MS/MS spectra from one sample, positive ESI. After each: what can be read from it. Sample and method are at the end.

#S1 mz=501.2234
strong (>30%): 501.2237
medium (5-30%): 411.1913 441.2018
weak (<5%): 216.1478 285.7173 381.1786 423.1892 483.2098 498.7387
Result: C26H33N2O8+; most likely C26H32N2O8 as [M+H]+. No structure assigned. (p = 0.76). tR 2.9 min.
Peaks:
- m/z 411.1913 C23H27N2O5+ (C3H6O3 lost)
- m/z 441.2018 C24H29N2O6+ (C2H4O2 lost)
- m/z 501.2237 C26H33N2O8+ precursor

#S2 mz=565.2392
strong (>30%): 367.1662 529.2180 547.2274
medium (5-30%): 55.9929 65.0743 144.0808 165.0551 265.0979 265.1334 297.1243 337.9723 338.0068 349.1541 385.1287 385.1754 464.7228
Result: Ion formula probably C27H37N2O11+. (p = 0.71). tR 3.0 min.
Peaks:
- m/z 144.0808 C10H10N+
- m/z 165.0551 C9H9O3+
- m/z 265.0979 C16H13N2O2+
- m/z 265.1334 C17H17N2O+
- m/z 297.1243 C17H17N2O3+
- m/z 367.1662 C21H23N2O4+
- m/z 385.1287 C21H21O7+
- m/z 385.1754 C21H25N2O5+
- m/z 529.2180 C27H33N2O9+ (2 H2O lost)

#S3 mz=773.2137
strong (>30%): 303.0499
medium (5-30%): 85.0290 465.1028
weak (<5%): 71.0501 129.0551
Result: C33H41O21+; most likely C33H40O21 as [M+H]+. No structure assigned. Likely class: Flavonoids. (p = 1.00). tR 2.8 min.
Peaks:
- m/z 71.0501 C4H7O+
- m/z 85.0290 C4H5O2+
- m/z 303.0499 C15H11O7+
- m/z 465.1028 C21H21O12+
Possible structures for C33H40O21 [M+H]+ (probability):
- CC1OC(OC2C(Oc3c(-c4ccc(O)c(O)c4)oc4cc(OC5OC(CO)C(O)C(O)C5O)cc(O)c4c3=O)OC(CO)C(O)C2O)C(O)C(O)C1O, p=0.08
- CC1OC(OCC2OC(Oc3c(-c4ccc(O)cc4)oc4cc(O)c(OC5OC(CO)C(O)C(O)C5O)c(O)c4c3=O)C(O)C(O)C2O)C(O)C(O)C1O, p=0.04
- CC1OC(OCC2OC(Oc3cc(O)c4c(=O)c(OC5OC(CO)C(O)C(O)C5O)c(-c5ccc(O)c(O)c5)oc4c3)C(O)C(O)C2O)C(O)C(O)C1O, p=0.03
- not listed, p=0.85

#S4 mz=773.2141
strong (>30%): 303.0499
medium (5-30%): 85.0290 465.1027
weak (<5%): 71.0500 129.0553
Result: C33H41O21+; most likely C33H40O21 as [M+H]+. No structure assigned. Likely class: Flavonoids. (p = 1.00). tR 2.9 min.
Peaks:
- m/z 71.0500 C4H7O+
- m/z 85.0290 C4H5O2+
- m/z 303.0499 C15H11O7+
- m/z 465.1027 C21H21O12+
Possible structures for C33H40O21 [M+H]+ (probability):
- CC1OC(OC2C(Oc3c(-c4ccc(O)c(O)c4)oc4cc(OC5OC(CO)C(O)C(O)C5O)cc(O)c4c3=O)OC(CO)C(O)C2O)C(O)C(O)C1O, p=0.08
- CC1OC(OCC2OC(Oc3c(-c4ccc(O)cc4)oc4cc(O)c(OC5OC(CO)C(O)C(O)C5O)c(O)c4c3=O)C(O)C(O)C2O)C(O)C(O)C1O, p=0.04
- CC1OC(OCC2OC(Oc3cc(O)c4c(=O)c(OC5OC(CO)C(O)C(O)C5O)c(-c5ccc(O)c(O)c5)oc4c3)C(O)C(O)C2O)C(O)C(O)C1O, p=0.03
- not listed, p=0.85

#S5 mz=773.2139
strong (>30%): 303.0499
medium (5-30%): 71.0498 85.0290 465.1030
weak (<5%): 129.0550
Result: C33H41O21+; most likely C33H40O21 as [M+H]+. No structure assigned. Likely class: Flavonoids. (p = 1.00). tR 2.9 min.
Peaks:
- m/z 71.0498 C4H7O+
- m/z 85.0290 C4H5O2+
- m/z 129.0550 C6H9O3+
- m/z 303.0499 C15H11O7+
- m/z 465.1030 C21H21O12+
Possible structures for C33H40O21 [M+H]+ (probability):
- CC1OC(OC2C(Oc3c(-c4ccc(O)c(O)c4)oc4cc(OC5OC(CO)C(O)C(O)C5O)cc(O)c4c3=O)OC(CO)C(O)C2O)C(O)C(O)C1O, p=0.08
- CC1OC(OCC2OC(Oc3c(-c4ccc(O)cc4)oc4cc(O)c(OC5OC(CO)C(O)C(O)C5O)c(O)c4c3=O)C(O)C(O)C2O)C(O)C(O)C1O, p=0.04
- CC1OC(OCC2OC(Oc3cc(O)c4c(=O)c(OC5OC(CO)C(O)C(O)C5O)c(-c5ccc(O)c(O)c5)oc4c3)C(O)C(O)C2O)C(O)C(O)C1O, p=0.03
- not listed, p=0.85

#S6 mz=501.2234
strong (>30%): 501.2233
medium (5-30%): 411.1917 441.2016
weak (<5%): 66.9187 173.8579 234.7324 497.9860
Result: Ion formula probably C26H33N2O8+. (p = 0.51). tR 2.9 min.
Peaks:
- m/z 411.1917 C23H27N2O5+ (C3H6O3 lost)
- m/z 441.2016 C24H29N2O6+ (C2H4O2 lost)
- m/z 501.2233 C26H33N2O8+ precursor

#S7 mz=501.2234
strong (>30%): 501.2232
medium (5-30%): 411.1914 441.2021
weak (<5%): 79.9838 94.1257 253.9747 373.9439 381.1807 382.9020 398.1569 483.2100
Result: C26H33N2O8+; most likely C26H32N2O8 as [M+H]+. No structure assigned. (p = 0.76). tR 2.9 min.
Peaks:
- m/z 381.1807 C22H25N2O4+
- m/z 411.1914 C23H27N2O5+ (C3H6O3 lost)
- m/z 441.2021 C24H29N2O6+ (C2H4O2 lost)
- m/z 501.2232 C26H33N2O8+ precursor

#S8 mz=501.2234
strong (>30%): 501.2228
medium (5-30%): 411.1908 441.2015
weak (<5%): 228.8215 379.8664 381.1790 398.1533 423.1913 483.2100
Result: C26H33N2O8+; most likely C26H32N2O8 as [M+H]+. No structure assigned. (p = 0.76). tR 2.8 min.
Peaks:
- m/z 411.1908 C23H27N2O5+ (C3H6O3 lost)
- m/z 423.1913 C24H27N2O5+ (C2H6O3 lost)
- m/z 441.2015 C24H29N2O6+ (C2H4O2 lost)
- m/z 501.2228 C26H33N2O8+ precursor

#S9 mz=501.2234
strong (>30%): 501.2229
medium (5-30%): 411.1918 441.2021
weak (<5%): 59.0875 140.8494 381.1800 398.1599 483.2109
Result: C26H33N2O8+; most likely C26H32N2O8 as [M+H]+. No structure assigned. (p = 0.76). tR 2.8 min.
Peaks:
- m/z 398.1599 C22H24NO6+
- m/z 411.1918 C23H27N2O5+ (C3H6O3 lost)
- m/z 441.2021 C24H29N2O6+ (C2H4O2 lost)
- m/z 501.2229 C26H33N2O8+ precursor

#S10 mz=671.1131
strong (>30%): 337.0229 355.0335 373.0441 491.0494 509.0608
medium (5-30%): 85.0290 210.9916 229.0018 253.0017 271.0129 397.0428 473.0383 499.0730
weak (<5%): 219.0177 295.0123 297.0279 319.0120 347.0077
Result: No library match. No confident formula. Mass differences fit C6H10O5 to 509.0608, C6H12O6 to 491.0494. tR 3.0 min.

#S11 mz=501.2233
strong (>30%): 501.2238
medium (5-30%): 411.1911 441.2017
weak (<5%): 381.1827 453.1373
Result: C26H33N2O8+; most likely C26H32N2O8 as [M+H]+. No structure assigned. (p = 0.76). tR 2.9 min.
Peaks:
- m/z 411.1911 C23H27N2O5+ (C3H6O3 lost)
- m/z 441.2017 C24H29N2O6+ (C2H4O2 lost)
- m/z 501.2238 C26H33N2O8+ precursor

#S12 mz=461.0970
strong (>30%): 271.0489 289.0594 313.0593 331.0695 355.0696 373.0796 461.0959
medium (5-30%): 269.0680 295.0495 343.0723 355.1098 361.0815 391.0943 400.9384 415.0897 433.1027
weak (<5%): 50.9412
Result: Reads as metal adduct ion. (p = 0.74). tR 2.9 min.

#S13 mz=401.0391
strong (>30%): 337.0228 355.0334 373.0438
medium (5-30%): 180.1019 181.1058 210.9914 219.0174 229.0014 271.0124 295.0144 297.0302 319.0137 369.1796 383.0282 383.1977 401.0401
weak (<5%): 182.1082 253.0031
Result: Reads as metal adduct ion. A better scan would help confirm this. (p = 0.71). tR 3.0 min.

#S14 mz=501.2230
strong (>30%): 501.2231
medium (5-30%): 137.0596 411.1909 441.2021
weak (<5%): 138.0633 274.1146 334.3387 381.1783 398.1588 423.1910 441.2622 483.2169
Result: C26H33N2O8+; most likely C26H32N2O8 as [M+H]+. No structure assigned. (p = 0.74). tR 3.0 min.
Peaks:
- m/z 137.0596 C8H9O2+
- m/z 411.1909 C23H27N2O5+ (C3H6O3 lost)
- m/z 423.1910 C24H27N2O5+ (C2H6O3 lost)
- m/z 441.2021 C24H29N2O6+ (C2H4O2 lost)
- m/z 501.2231 C26H33N2O8+ precursor

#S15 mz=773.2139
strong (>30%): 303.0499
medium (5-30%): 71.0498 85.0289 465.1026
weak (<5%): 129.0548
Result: C33H41O21+; most likely C33H40O21 as [M+H]+. No structure assigned. Likely class: Flavonoids. (p = 1.00). tR 2.9 min.
Peaks:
- m/z 71.0498 C4H7O+
- m/z 85.0289 C4H5O2+
- m/z 129.0548 C6H9O3+
- m/z 303.0499 C15H11O7+
- m/z 465.1026 C21H21O12+
Possible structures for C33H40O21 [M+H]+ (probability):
- CC1OC(OC2C(Oc3c(-c4ccc(O)c(O)c4)oc4cc(OC5OC(CO)C(O)C(O)C5O)cc(O)c4c3=O)OC(CO)C(O)C2O)C(O)C(O)C1O, p=0.08
- CC1OC(OCC2OC(Oc3c(-c4ccc(O)cc4)oc4cc(O)c(OC5OC(CO)C(O)C(O)C5O)c(O)c4c3=O)C(O)C(O)C2O)C(O)C(O)C1O, p=0.04
- CC1OC(OCC2OC(Oc3cc(O)c4c(=O)c(OC5OC(CO)C(O)C(O)C5O)c(-c5ccc(O)c(O)c5)oc4c3)C(O)C(O)C2O)C(O)C(O)C1O, p=0.03
- not listed, p=0.85

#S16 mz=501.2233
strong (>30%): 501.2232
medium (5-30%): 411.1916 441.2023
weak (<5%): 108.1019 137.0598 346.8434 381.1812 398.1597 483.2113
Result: C26H33N2O8+; most likely C26H32N2O8 as [M+H]+. No structure assigned. (p = 0.76). tR 3.0 min.
Peaks:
- m/z 137.0598 C8H9O2+
- m/z 381.1812 C22H25N2O4+
- m/z 411.1916 C23H27N2O5+ (C3H6O3 lost)
- m/z 441.2023 C24H29N2O6+ (C2H4O2 lost)
- m/z 501.2232 C26H33N2O8+ precursor

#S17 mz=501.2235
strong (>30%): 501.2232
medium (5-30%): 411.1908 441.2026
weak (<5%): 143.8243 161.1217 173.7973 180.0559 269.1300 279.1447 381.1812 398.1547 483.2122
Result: C26H33N2O8+; most likely C26H32N2O8 as [M+H]+. No structure assigned. (p = 0.76). tR 2.9 min.
Peaks:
- m/z 279.1447 C12H23O7+
- m/z 381.1812 C22H25N2O4+
- m/z 411.1908 C23H27N2O5+ (C3H6O3 lost)
- m/z 441.2026 C24H29N2O6+ (C2H4O2 lost)
- m/z 483.2122 C26H31N2O7+ (H2O lost)
- m/z 501.2232 C26H33N2O8+ precursor

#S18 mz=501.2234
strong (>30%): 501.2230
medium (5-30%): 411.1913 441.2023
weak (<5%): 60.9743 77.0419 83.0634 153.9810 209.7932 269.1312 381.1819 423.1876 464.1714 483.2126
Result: C26H33N2O8+; most likely C26H32N2O8 as [M+H]+. No structure assigned. (p = 0.76). tR 2.8 min.
Peaks:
- m/z 381.1819 C22H25N2O4+
- m/z 411.1913 C23H27N2O5+ (C3H6O3 lost)
- m/z 441.2023 C24H29N2O6+ (C2H4O2 lost)
- m/z 483.2126 C26H31N2O7+ (H2O lost)
- m/z 501.2230 C26H33N2O8+ precursor

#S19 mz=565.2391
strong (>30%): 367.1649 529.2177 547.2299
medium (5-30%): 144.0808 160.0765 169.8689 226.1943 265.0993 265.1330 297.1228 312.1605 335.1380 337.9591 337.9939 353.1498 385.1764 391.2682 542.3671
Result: Ion formula probably C27H37N2O11+. (p = 0.71). tR 3.0 min.
Peaks:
- m/z 144.0808 C10H10N+
- m/z 160.0765 C10H10NO+
- m/z 265.1330 C17H17N2O+
- m/z 297.1228 C17H17N2O3+
- m/z 312.1605 C19H22NO3+
- m/z 353.1498 C20H21N2O4+
- m/z 367.1649 C21H23N2O4+
- m/z 385.1764 C21H25N2O5+
- m/z 529.2177 C27H33N2O9+ (2 H2O lost)
- m/z 547.2299 C27H35N2O10+ (H2O lost)

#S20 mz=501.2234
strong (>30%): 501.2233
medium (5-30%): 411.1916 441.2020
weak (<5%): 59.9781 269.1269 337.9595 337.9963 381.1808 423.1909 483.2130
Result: C26H33N2O8+; most likely C26H32N2O8 as [M+H]+. No structure assigned. (p = 0.76). tR 2.8 min.
Peaks:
- m/z 381.1808 C22H25N2O4+
- m/z 411.1916 C23H27N2O5+ (C3H6O3 lost)
- m/z 423.1909 C24H27N2O5+ (C2H6O3 lost)
- m/z 441.2020 C24H29N2O6+ (C2H4O2 lost)
- m/z 483.2130 C26H31N2O7+ (H2O lost)
- m/z 501.2233 C26H33N2O8+ precursor

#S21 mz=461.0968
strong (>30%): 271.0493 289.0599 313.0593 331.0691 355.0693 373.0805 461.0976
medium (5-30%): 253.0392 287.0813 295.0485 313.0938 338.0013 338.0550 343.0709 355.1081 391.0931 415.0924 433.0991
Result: Reads as metal adduct ion. (p = 0.74). tR 2.9 min.

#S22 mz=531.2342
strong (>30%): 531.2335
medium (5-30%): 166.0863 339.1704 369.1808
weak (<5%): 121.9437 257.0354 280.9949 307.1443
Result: C27H35N2O9+; most likely C27H34N2O9 as [M+H]+. No structure assigned. (p = 0.85). tR 2.8 min.
Peaks:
- m/z 166.0863 C9H12NO2+
- m/z 307.1443 C19H19N2O2+
- m/z 339.1704 C20H23N2O3+
- m/z 369.1808 C21H25N2O4+
- m/z 531.2335 C27H35N2O9+ precursor

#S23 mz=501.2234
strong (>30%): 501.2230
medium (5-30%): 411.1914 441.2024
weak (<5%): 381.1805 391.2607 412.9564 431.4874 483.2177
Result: C26H33N2O8+; most likely C26H32N2O8 as [M+H]+. No structure assigned. (p = 0.76). tR 2.8 min.
Peaks:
- m/z 381.1805 C22H25N2O4+
- m/z 411.1914 C23H27N2O5+ (C3H6O3 lost)
- m/z 441.2024 C24H29N2O6+ (C2H4O2 lost)
- m/z 501.2230 C26H33N2O8+ precursor

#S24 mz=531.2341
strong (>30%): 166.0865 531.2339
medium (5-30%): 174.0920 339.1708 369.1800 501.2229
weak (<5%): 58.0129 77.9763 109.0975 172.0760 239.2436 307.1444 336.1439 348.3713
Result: C27H35N2O9+; most likely C27H34N2O9 as [M+H]+. No structure assigned. (p = 0.88). tR 2.8 min.
Peaks:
- m/z 166.0865 C9H12NO2+
- m/z 172.0760 C11H10NO+
- m/z 174.0920 C11H12NO+
- m/z 307.1444 C19H19N2O2+
- m/z 336.1439 C17H22NO6+
- m/z 339.1708 C20H23N2O3+
- m/z 501.2229 C26H33N2O8+ (CH2O lost)
- m/z 531.2339 C27H35N2O9+ precursor

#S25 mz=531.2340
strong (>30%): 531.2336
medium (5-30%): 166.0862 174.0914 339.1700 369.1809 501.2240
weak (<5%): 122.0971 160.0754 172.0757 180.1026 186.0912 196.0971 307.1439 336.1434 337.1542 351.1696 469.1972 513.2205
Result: C27H35N2O9+; most likely C27H34N2O9 as [M+H]+. No structure assigned. (p = 0.87). tR 2.8 min.
Peaks:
- m/z 122.0971 C8H12N+
- m/z 160.0754 C10H10NO+
- m/z 166.0862 C9H12NO2+
- m/z 172.0757 C11H10NO+
- m/z 174.0914 C11H12NO+
- m/z 180.1026 C10H14NO2+
- m/z 186.0912 C12H12NO+
- m/z 196.0971 C10H14NO3+
- m/z 307.1439 C19H19N2O2+
- m/z 337.1542 C20H21N2O3+
- m/z 339.1700 C20H23N2O3+
- m/z 369.1809 C21H25N2O4+
- m/z 469.1972 C25H29N2O7+ (C2H6O2 lost)
- m/z 501.2240 C26H33N2O8+ (CH2O lost)
- m/z 531.2336 C27H35N2O9+ precursor

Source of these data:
Organism or sample type: Hedera canariensis
Instrument: Orbitrap Fusion
Material: leaf
Setting: botanical garden, adult live plants
Dataset: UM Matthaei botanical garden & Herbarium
Tags: Plant peptides
